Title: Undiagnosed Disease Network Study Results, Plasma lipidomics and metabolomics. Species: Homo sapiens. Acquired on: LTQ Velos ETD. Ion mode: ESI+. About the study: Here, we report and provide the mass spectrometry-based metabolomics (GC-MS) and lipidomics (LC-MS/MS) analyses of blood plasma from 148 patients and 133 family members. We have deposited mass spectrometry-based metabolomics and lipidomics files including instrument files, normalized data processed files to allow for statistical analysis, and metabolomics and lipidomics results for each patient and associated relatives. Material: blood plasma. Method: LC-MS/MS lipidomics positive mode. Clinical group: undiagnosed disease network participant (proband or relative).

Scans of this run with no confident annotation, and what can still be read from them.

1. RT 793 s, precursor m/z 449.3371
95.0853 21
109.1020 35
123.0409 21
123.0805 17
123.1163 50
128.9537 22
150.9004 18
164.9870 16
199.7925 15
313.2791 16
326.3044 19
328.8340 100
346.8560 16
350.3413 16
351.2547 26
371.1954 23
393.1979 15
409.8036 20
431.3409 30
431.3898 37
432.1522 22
Best ion formula, uncertain: C26H45N2O4+. A better scan would help confirm this.

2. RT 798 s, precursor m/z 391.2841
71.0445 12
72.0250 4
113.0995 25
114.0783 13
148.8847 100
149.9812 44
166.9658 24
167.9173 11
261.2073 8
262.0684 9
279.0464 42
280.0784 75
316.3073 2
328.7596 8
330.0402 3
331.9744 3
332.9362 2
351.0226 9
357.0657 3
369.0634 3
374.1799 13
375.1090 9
Best ion formula, uncertain: C24H39O4+. A better scan would help confirm this. Much of the strong signal is not assigned to this ion.

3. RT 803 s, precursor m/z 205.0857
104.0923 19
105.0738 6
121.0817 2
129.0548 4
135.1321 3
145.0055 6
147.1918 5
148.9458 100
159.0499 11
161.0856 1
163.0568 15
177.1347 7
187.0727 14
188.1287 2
Best ion formula, uncertain: C12H13O3+. A better scan would help confirm this. Much of the strong signal is not assigned to this ion.

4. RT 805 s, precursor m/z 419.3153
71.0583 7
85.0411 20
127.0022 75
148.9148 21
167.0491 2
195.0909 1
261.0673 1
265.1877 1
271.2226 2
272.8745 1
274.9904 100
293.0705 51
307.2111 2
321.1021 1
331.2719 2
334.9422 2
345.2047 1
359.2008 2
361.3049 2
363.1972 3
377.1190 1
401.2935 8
The ion is C26H43O4+. A better scan would help confirm this. Much of the strong signal is not assigned to this ion.

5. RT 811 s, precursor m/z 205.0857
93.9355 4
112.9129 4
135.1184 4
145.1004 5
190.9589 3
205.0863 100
The ion is C12H13O3+. A better scan would help confirm this.

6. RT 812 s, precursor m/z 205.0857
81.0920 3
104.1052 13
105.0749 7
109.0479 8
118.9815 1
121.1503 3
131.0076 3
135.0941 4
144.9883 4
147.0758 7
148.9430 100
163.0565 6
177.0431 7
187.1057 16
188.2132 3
The ion is C12H13O3+. A better scan would help confirm this. Much of the strong signal is not assigned to this ion.

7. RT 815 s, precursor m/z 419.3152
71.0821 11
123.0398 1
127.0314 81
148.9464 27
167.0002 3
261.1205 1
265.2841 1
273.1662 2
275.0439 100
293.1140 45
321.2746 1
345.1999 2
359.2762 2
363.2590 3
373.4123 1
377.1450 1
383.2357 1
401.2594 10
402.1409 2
The ion is C26H43O4+. A better scan would help confirm this. Much of the strong signal is not assigned to this ion.

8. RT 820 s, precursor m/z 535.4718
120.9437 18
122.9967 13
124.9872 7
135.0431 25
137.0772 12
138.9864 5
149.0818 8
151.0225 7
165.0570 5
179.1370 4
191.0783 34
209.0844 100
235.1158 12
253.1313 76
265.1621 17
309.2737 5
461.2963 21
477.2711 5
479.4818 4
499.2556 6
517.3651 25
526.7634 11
The ion is C34H63O4+. A better scan would help confirm this. Much of the strong signal is not assigned to this ion.
